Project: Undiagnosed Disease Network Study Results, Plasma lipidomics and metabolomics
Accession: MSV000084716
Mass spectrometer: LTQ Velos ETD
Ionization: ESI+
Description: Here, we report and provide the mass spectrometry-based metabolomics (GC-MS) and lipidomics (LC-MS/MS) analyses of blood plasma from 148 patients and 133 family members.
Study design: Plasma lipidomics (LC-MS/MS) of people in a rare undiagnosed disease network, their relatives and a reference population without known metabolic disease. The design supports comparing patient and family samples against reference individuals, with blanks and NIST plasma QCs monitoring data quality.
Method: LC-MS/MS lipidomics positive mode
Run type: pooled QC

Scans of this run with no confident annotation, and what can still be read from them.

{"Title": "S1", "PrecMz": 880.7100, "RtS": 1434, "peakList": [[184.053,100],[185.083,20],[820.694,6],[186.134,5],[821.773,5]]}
A weak lead: PC O-44:5, C52H96NO7P, [M+H]+. The selected precursor is its M+2 isotope peak. (p = 0.51)

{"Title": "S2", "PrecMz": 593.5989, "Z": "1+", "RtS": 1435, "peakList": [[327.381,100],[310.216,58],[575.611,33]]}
Best ion formula, uncertain: C38H77N2O2+. A better scan would help confirm this. Much of the strong signal is not assigned to this ion.

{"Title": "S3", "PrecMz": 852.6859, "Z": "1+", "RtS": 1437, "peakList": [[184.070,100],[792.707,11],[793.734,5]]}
Best ion formula, uncertain: C50H95NO7P+.

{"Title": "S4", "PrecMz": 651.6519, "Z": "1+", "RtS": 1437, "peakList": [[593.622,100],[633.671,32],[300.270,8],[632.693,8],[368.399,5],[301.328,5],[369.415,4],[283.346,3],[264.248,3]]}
Likely inorganic or metal-containing ion. A better scan would help confirm this. (p = 0.78)

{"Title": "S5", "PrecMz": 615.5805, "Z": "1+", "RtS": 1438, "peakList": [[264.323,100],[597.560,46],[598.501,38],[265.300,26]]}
Best ion formula, uncertain: C38H76N2NaO2+. Another ion of the same compound would help confirm this.

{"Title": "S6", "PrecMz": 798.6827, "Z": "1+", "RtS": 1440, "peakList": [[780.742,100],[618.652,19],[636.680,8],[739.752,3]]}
Ion formula C47H92NO8+; adduct and structure open. A better scan would help confirm this. Much of the strong signal is not assigned to this ion.

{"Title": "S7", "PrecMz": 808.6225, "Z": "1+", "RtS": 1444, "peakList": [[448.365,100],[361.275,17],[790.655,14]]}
Best ion formula, uncertain: C47H87NO7P+.

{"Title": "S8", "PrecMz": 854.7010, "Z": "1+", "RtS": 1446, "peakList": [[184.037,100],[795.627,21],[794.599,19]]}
Best ion formula, uncertain: C50H97NO7P+. A better scan would help confirm this. (p = 0.71).
Assigned peaks: 184.037 C4H11NO5P+; 795.627 C47H88O7P+ (C3H9N lost)

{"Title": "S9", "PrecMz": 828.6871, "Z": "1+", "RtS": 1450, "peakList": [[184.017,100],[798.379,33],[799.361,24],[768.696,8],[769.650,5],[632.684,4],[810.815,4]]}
Probably PC O-40:2, C48H94NO7P, as [M+H]+. A better scan would help confirm this. (p = 0.82).
Assigned peaks: 184.017 C7H7NO3P+; 769.650 C46H90O6P+ (C2H5NO lost)

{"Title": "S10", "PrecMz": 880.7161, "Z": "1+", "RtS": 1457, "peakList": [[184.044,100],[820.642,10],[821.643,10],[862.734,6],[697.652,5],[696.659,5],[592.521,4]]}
Ion formula C52H99NO7P+; adduct and structure open. A better scan would help confirm this. (p = 0.95).
Assigned peaks: 697.652 C47H85O3+ (C5H14NO4P lost); 821.643 C49H90O7P+ (C3H9N lost)

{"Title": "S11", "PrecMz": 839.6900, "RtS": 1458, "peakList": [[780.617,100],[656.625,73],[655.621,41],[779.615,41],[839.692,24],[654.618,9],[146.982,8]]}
Best ion formula, uncertain: C47H95N2NaO6P+. The selected precursor is its M+2 isotope peak. (p = 0.64)

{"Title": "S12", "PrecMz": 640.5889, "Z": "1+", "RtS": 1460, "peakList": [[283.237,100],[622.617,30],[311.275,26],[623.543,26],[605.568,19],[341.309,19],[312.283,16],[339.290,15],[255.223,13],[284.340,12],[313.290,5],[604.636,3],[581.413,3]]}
Best ion formula, uncertain: C39H78NO5+.

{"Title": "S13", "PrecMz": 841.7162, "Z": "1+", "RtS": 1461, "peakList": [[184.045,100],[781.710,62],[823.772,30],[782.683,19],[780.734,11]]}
Best ion formula, uncertain: C49H98N2O6P+. A better scan would help confirm this.

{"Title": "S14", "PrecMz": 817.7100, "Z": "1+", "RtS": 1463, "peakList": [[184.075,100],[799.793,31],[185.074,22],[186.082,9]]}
Best ion formula, uncertain: C47H96N2O6P+. The selected precursor is its M+2 isotope peak. (p = 0.61)

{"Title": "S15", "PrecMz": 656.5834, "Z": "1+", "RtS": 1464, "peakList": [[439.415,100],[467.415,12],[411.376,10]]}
Best ion formula, uncertain: C39H78NO6+.
Assigned peaks: 439.415 C28H55O3+

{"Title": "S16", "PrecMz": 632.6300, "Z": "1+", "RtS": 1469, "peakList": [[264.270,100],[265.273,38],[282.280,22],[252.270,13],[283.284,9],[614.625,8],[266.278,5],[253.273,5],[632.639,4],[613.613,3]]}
Likely inorganic or metal-containing ion. A better scan would help confirm this. (p = 0.76)

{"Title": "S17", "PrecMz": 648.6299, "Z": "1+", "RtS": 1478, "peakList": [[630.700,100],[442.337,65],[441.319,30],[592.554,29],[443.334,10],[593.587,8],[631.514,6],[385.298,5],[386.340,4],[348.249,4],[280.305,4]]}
Best ion formula, uncertain: C42H82NO3+.

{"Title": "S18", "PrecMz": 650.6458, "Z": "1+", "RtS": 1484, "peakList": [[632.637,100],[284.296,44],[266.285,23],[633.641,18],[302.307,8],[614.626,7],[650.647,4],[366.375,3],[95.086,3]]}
A weak lead: Cer 42:1;O2, C42H83NO3, [M+H]+. (p = 0.67).
Assigned peaks: 266.285 C18H36N+; 284.296 C18H38NO+; 302.307 C18H40NO2+; 614.626 C42H80NO+ (2 H2O lost); 632.637 C42H82NO2+ (H2O lost); 650.647 precursor

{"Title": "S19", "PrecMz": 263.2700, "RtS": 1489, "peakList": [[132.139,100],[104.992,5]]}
Best ion formula, uncertain: C14H35N2O2+. (p = 0.74).
Assigned peaks: 132.139 C7H18NO+ (C7H17NO lost)

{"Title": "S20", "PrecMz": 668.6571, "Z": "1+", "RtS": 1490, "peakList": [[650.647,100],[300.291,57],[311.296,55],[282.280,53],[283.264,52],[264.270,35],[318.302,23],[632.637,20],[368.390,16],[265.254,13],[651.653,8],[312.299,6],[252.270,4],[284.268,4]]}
Probably Cer 42:0;O3, C42H85NO4, as [M+H]+. (p = 0.75).
Assigned peaks: 252.270 C17H34N+; 264.270 C18H34N+; 265.254 C18H33O+; 282.280 C18H36NO+; 283.264 C18H35O2+; 300.291 C18H38NO2+; 311.296 C20H39O2+; 318.302 C18H40NO3+; 368.390 C24H50NO+; 632.637 C42H82NO2+ (2 H2O lost); 650.647 C42H84NO3+ (H2O lost)

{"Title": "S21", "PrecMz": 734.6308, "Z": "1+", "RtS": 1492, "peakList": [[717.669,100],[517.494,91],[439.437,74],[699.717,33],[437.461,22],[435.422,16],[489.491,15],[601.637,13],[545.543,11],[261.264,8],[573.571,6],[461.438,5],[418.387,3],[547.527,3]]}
Ion formula C45H84NO6+; adduct and structure open. A better scan would help confirm this.

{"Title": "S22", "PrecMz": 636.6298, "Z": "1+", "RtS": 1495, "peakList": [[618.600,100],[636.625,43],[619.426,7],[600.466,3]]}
Ion formula C41H82NO3+; adduct and structure open. A better scan would help confirm this.

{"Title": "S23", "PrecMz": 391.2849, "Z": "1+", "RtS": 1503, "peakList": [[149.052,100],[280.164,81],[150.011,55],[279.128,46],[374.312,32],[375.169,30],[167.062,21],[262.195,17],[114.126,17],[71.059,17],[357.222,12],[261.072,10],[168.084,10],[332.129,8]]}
Ion formula C24H39O4+; adduct and structure open. A better scan would help confirm this. Much of the strong signal is not assigned to this ion.

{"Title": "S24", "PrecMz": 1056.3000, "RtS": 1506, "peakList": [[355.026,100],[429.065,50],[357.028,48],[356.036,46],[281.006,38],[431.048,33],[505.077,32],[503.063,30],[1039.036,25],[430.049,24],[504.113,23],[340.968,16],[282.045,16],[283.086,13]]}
Likely siloxane background ion. A better scan would help confirm this. (p = 0.93)

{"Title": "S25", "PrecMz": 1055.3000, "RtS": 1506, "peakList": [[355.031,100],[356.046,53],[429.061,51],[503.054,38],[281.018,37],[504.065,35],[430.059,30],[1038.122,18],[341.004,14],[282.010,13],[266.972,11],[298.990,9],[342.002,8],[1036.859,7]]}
Likely siloxane background ion. A better scan would help confirm this. (p = 0.93)

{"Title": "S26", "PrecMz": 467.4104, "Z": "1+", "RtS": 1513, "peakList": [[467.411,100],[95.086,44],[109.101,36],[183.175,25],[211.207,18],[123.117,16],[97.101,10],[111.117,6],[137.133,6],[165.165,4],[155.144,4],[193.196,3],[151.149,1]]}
Best ion formula, uncertain: C29H55O4+. Likely class: Glycerolipids. (p = 0.66).
Assigned peaks: 95.086 C7H11+; 97.101 C7H13+; 109.101 C8H13+; 111.117 C8H15+; 123.117 C9H15+; 137.133 C10H17+; 155.144 C10H19O+; 165.165 C12H21+; 183.175 C12H23O+; 193.196 C14H25+; 211.207 C14H27O+; 467.411 precursor

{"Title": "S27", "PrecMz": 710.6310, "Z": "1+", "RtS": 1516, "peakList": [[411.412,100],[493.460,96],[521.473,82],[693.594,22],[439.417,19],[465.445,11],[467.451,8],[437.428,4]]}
Ion formula C43H84NO6+; adduct and structure open. A better scan would help confirm this.

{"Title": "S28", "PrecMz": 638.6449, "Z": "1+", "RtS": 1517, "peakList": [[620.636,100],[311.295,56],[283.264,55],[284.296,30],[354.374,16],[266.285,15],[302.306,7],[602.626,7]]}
Probably Cer 41:0;O2, C41H83NO3, as [M+H]+. (p = 0.78).
Assigned peaks: 266.285 C18H36N+; 283.264 C18H35O2+; 284.296 C18H38NO+; 302.306 C18H40NO2+; 311.295 C20H39O2+; 354.374 C23H48NO+; 602.626 C41H80NO+ (2 H2O lost); 620.636 C41H82NO2+ (H2O lost)

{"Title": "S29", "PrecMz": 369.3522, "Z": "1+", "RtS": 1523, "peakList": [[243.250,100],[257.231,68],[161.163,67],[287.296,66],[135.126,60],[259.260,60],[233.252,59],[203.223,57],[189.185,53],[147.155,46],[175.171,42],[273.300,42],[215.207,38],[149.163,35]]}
Best ion formula, uncertain: C27H45+. A better scan would help confirm this. Much of the strong signal is not assigned to this ion.
